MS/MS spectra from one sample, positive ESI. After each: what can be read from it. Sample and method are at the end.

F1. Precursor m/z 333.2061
- 95.086 : 395 C7H11+
- 107.085 : 355 C8H11+
- 109.101 : 609 C8H13+
- 121.101 : 346 C9H13+
- 135.117 : 353 C10H15+
- 269.190 : 302 C19H25O+
- 287.200 : 397 C19H27O2+
- 297.184 : 326 C20H25O2+
- 315.195 : 927 C20H27O3+
- 333.206 : 999 C20H29O4+ (precursor)
What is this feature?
Ion C20H29O4+, likely [M+H]+ of C20H28O4; structure open. Confidence 0.72. RT 9.7 min.

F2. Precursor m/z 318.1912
- 81.070 : 193 C6H9+
- 83.049 : 999 C5H7O+
- 95.086 : 236 C7H11+
- 101.060 : 457 C5H9O2+
- 183.102 : 216 C10H15O3+
- 270.280 : 177
- 282.279 : 869
- 283.169 : 212
- 300.290 : 836
- 301.181 : 199
Which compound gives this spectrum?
Ion C15H28NO6+, likely [M+NH4]+ of C15H24O6; structure open. Confidence 0.71. RT 9.7 min.

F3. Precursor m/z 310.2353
- 81.070 : 138 C6H9+
- 93.070 : 156 C7H9+
- 95.086 : 211 C7H11+
- 107.085 : 178 C8H11+
- 109.065 : 128 C7H9O+
- 109.101 : 227 C8H13+
- 119.085 : 133 C9H11+
- 199.148 : 181
- 275.200 : 181
- 310.235 : 999 C16H33NNaO3+ (precursor)
What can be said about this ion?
[M+Na]+ of C16H33NO3; a weak lead is Lauryl diethanolamide, CCCCCCCCCCCC(=O)N(CCO)CCO or something close to it. This ion alone may not settle the call. Confidence 0.61. RT 9.7 min.

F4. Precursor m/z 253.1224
- 81.070 : 165 C6H9+
- 85.065 : 206 C5H9O+
- 95.085 : 219 C7H11+
- 107.085 : 164 C8H11+
- 109.101 : 181
- 151.112 : 223
- 175.075 : 787 C11H11O2+
- 235.112 : 999 C17H15O+
- 235.169 : 279
- 253.122 : 848 C17H17O2+ (precursor)
Annotation?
Ion formula C17H17O2+; adduct and structure open. This scan alone may not settle the call. Confidence 0.98. RT 9.8 min.

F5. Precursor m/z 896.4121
- 87.044 : 110 C4H7O2+
- 155.070 : 999 C8H11O3+
- 173.081 : 104 C8H13O4+
- 191.091 : 27
- 241.107 : 154 C12H17O5+
- 259.117 : 149 C12H19O6+
- 327.143 : 40
- 345.154 : 118 C16H25O8+
- 363.166 : 25
- 431.190 : 43 C20H31O10+
Annotation?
[M+NH4]+ of C40H62O21, probably CC(O)CC(=O)OC(C)CC(=O)OC(C)CC(=O)OC(C)CC(=O)OC(C)CC(=O)OC(C)CC(=O)OC(C)CC(=O)OC(C)CC(=O)OC(C)CC(=O)OC(C)CC(=O)O. Likely class: Carboxylic acids and derivatives. Confidence 0.71. RT 9.8 min.
Chance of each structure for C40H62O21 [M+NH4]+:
- CC(O)CC(=O)OC(C)CC(=O)OC(C)CC(=O)OC(C)CC(=O)OC(C)CC(=O)OC(C)CC(=O)OC(C)CC(=O)OC(C)CC(=O)OC(C)CC(=O)OC(C)CC(=O)O 71%
- none of these 29%

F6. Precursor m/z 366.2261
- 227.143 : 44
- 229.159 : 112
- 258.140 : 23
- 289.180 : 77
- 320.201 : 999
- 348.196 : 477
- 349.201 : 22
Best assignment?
Ion formula C18H33NNaO5+; adduct and structure open. This ion alone may not settle the call. Some main peaks are unassigned, so the spectrum may be mixed. RT 9.9 min.

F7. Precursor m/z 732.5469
- 87.044 : 49 C4H7O2+
- 97.065 : 25
- 99.080 : 57 C6H11O+
- 101.096 : 49 C6H13O+
- 115.075 : 162 C6H11O2+
- 117.091 : 999 C6H13O2+
- 175.133 : 394 C9H19O3+
- 233.175 : 145 C12H25O4+
- 291.217 : 34
- 447.347 : 24
What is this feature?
[M+NH4]+ of C36H74O13, probably PPG (12), CC(O)COC(C)COC(C)COC(C)COC(C)COC(C)COC(C)COC(C)COC(C)COC(C)COC(C)COC(C)CO. Likely class: Organooxygen compounds. Confidence 0.89. RT 9.9 min.
Chance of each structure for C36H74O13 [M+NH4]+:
- PPG (12), CC(O)COC(C)COC(C)COC(C)COC(C)COC(C)COC(C)COC(C)COC(C)COC(C)COC(C)COC(C)CO 89%
- none of these 11%

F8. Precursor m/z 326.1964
- 81.070 : 324 C6H9+
- 95.085 : 415 C7H11+
- 105.070 : 305 C8H9+
- 107.086 : 311 C8H11+
- 109.101 : 384 C8H13+
- 165.091 : 999 C10H13O2+
- 179.106 : 403 C11H15O2+
- 207.102 : 471 C12H15O3+
- 249.185 : 326 C16H25O2+
- 291.196 : 773
Best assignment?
Tentative composition C17H28NO5+. Confidence 0.79. RT 9.9 min.

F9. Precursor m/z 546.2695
- 159.117 : 125 C12H15+
- 187.112 : 287 C13H15O+
- 231.102 : 479 C14H15O3+
- 437.232 : 64 C27H33O5+
- 465.227 : 287 C28H33O6+
- 483.236 : 85 C28H35O7+
- 493.220 : 38
- 511.231 : 155
- 529.243 : 999 C29H37O9+
- 546.269 : 324 C29H40NO9+ (precursor)
Annotation?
Ion C29H40NO9+, likely [M+NH4]+ of C29H36O9; structure open. Confidence 0.82. RT 9.9 min.

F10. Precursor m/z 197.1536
- 95.049 : 58 C6H7O+
- 95.085 : 117 C7H11+
- 97.028 : 71 C5H5O2+
- 123.044 : 67
- 123.080 : 62 C8H11O+
- 127.075 : 57 C7H11O2+
- 141.055 : 239
- 141.091 : 870 C8H13O2+
- 179.106 : 200
- 197.153 : 999 C12H21O2+ (precursor)
Annotation?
Ion C12H21O2+, likely [M+H]+ of C12H20O2; structure open. Confidence 0.90. RT 9.9 min.

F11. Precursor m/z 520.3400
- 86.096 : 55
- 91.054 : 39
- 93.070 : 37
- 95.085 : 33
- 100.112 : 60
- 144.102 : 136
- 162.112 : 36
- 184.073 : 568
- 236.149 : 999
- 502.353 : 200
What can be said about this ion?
Ion C26H51NO7P+, likely [M+H]+ of C26H50NO7P; structure open. RT 10.0 min.

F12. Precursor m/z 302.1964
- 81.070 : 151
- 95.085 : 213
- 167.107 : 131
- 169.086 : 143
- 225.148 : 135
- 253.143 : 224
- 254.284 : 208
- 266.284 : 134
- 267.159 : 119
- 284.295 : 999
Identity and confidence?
Ion C15H28NO5+, likely [M+NH4]+ of C15H24O5; structure open. RT 10.0 min.

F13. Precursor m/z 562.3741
- 81.070 : 42 C6H9+
- 86.097 : 51 C5H12N+
- 93.070 : 34
- 95.086 : 40
- 104.107 : 999 C5H14NO+
- 107.085 : 38
- 132.102 : 226 C6H14NO2+
- 159.117 : 38
- 178.107 : 57 C7H16NO4+
- 562.375 : 717 C32H52NO7+ (precursor)
Annotation?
Tentative composition C32H52NO7+. Confidence 0.85. RT 10.0 min.

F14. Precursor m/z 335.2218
- 81.070 : 372 C6H9+
- 95.085 : 404 C7H11+
- 109.101 : 584 C8H13+
- 151.112 : 455 C10H15O+
- 165.091 : 876 C10H13O2+
- 193.086 : 479 C11H13O3+
- 219.138 : 443 C14H19O2+
- 220.141 : 999
- 317.210 : 504 C20H29O3+
- 335.221 : 931 C20H31O4+ (precursor)
Annotation?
Ion formula C20H31O4+; adduct and structure open. Confidence 1.00. RT 10.0 min.

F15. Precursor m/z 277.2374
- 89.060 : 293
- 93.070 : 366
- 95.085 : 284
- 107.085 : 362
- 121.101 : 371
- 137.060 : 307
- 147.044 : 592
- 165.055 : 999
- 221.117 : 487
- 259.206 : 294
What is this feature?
Ion formula C15H33O4+; adduct and structure open. This scan alone may not settle the call. RT 10.0 min.

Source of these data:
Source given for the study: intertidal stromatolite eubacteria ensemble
MS platform: Q Exactive
Extract: methanol (100%)
Method: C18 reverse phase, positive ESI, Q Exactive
Setting: stromatolite barrage pool
Site: S2
Material: pool water (dissolved organic matter)
Dataset: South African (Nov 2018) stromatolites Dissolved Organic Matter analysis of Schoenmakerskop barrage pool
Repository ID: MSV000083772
